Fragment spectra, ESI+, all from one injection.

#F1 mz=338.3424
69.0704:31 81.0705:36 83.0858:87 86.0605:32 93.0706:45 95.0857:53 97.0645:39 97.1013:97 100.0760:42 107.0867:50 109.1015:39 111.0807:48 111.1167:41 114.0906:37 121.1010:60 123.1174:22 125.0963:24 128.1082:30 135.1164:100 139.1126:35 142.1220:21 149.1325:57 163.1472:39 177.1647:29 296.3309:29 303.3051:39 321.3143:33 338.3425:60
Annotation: C22H44NO+; most likely C22H43NO as [M+H]+. No structure assigned. Class: Fatty Acyls. (p = 0.96). RT = 9.3 min.
Assigned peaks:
  69.0704 C5H9+
  81.0705 C6H9+
  83.0858 C6H11+
  86.0605 C4H8NO+
  93.0706 C7H9+
  95.0857 C7H11+
  97.0645 C6H9O+
  97.1013 C7H13+
  100.0760 C5H10NO+
  109.1015 C8H13+
  111.0807 C7H11O+
  111.1167 C8H15+
  114.0906 C6H12NO+
  121.1010 C9H13+
  123.1174 C9H15+
  125.0963 C8H13O+
  135.1164 C10H15+
  139.1126 C9H15O+
  142.1220 C8H16NO+
  149.1325 C11H17+
  177.1647 C13H21+
  296.3309 C20H42N+ loss of C2H2O
  303.3051 C22H39+ loss of H2O + NH3
  321.3143 C22H41O+ loss of NH3
  338.3425 C22H44NO+ (precursor)

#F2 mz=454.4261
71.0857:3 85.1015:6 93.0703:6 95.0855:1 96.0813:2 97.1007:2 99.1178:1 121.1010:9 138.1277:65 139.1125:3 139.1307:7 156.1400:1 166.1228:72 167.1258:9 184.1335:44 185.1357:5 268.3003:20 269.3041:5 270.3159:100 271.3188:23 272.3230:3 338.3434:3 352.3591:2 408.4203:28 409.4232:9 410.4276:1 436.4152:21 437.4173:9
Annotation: Tentatively 10-(octadecylamino)-10-oxodecanoic acid, CCCCCCCCCCCCCCCCCCNC(=O)CCCCCCCCC(=O)O or a related isomer (C28H55NO3, [M+H]+). Class: Fatty Acyls. (p = 0.69). RT = 9.3 min.
Ranked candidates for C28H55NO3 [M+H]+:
  10-(octadecylamino)-10-oxodecanoic acid, CCCCCCCCCCCCCCCCCCNC(=O)CCCCCCCCC(=O)O: 0.69
  not listed: 0.31
Assigned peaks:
  85.1015 C6H13+
  93.0703 C7H9+
  121.1010 C9H13+
  138.1277 C9H16N+
  166.1228 C10H16NO+
  184.1335 C10H18NO2+
  268.3003 C18H38N+
  270.3159 C18H40N+
  408.4203 C27H54NO+ loss of CH2O2
  436.4152 C28H54NO2+ loss of H2O

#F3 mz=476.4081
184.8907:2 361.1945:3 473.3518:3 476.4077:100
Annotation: Ion formula C28H55NNaO3+; adduct and structure open. This ion alone may not settle the call. RT = 9.3 min

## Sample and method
Organism: Acinonyx jubatus
Acquired on: maXis
Study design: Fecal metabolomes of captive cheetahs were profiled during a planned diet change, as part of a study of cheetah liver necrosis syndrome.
Preparation in this study: Fecal samples dried, extracted with cold 50% methanol, homogenized and centrifuged. UHPLC with a Kinetex C18 column, water/acetonitrile with 0.1% formic acid gradient, Bruker maXis Q-TOF, positive mode data-dependent MS/MS.
Run details: method: C18 UHPLC, maXis Q-TOF, positive mode; treatment: beef-only diet; extract: 50% methanol; material: feces
Data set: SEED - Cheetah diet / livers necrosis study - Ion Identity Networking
Keywords: cheetah, liver, diet, food, fecal
